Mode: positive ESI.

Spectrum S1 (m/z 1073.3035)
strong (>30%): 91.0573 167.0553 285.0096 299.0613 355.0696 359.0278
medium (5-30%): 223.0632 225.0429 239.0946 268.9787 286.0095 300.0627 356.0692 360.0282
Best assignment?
Likely siloxane background ion. Estimated probability 0.95. RT 10.6 min.

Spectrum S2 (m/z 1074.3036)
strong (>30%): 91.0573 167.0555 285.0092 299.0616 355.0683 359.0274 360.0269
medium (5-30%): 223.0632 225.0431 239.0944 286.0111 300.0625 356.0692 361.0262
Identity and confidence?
Likely siloxane background ion. Estimated probability 0.95. RT 10.8 min.

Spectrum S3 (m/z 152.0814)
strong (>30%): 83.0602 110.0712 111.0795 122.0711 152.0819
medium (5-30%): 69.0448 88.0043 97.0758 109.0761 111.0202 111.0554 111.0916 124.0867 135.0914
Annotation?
Ion C7H10N3O+, likely [M+H]+ of C7H9N3O; structure open. Estimated probability 0.81. RT 11.5 min.
Peak assignments: 152.0819: C7H10N3O+ (precursor) | 124.0867: C6H10N3+ (loss of CO) | 122.0711: C6H8N3+ (loss of CH2O) | 111.0554: C5H7N2O+ (loss of C2H3N) | 110.0712: C5H8N3+ (loss of C2H2O) | 109.0761: C6H9N2+ (loss of HNCO) | 97.0758: C5H9N2+ (loss of C2HNO) | 83.0602: C4H7N2+ (loss of C3H3NO) | 69.0448: C3H5N2+ (loss of C4H5NO)

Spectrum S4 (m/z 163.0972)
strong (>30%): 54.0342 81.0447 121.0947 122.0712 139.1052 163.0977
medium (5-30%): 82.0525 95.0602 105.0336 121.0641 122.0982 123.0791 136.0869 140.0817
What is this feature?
Composition C8H11N4+; not identified further. Estimated probability 1.00. RT 11.9 min.
Peak assignments: 163.0977: C8H11N4+ (precursor) | 136.0869: C7H10N3+ (loss of HCN) | 123.0791: C6H9N3+• | 122.0712: C6H8N3+ (loss of C2H3N) | 95.0602: C5H7N2+ (loss of C3H4N2) | 81.0447: C4H5N2+ (loss of C4H6N2) | 54.0342: C3H4N+ (loss of C5H7N3)

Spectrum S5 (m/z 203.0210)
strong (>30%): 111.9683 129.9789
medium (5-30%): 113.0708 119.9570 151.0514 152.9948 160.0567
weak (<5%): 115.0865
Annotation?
Likely inorganic or metal-containing ion. Estimated probability 0.80. RT 11.9 min.

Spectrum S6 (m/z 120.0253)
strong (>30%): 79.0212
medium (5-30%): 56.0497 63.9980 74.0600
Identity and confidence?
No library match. No confident formula. RT 12.0 min.

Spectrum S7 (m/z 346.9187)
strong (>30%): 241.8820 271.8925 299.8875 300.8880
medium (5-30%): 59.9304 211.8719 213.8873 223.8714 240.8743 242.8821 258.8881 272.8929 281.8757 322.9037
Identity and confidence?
Likely inorganic or metal-containing ion. Estimated probability 0.80. RT 12.0 min.

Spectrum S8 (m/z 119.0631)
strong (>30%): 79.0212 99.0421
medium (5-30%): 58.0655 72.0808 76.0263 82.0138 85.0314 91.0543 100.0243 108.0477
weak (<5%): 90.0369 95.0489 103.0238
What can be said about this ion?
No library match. No confident formula. Low-mass fragments fit 72.0808 C4H10N+, 58.0655 C3H8N+. RT 12.0 min.

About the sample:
Species: Elephas maximus
Instrument: Q Exactive
Extract: 50% methanol
Material: feces
Method: LC-MS/MS, Q Exactive, DDA
Title: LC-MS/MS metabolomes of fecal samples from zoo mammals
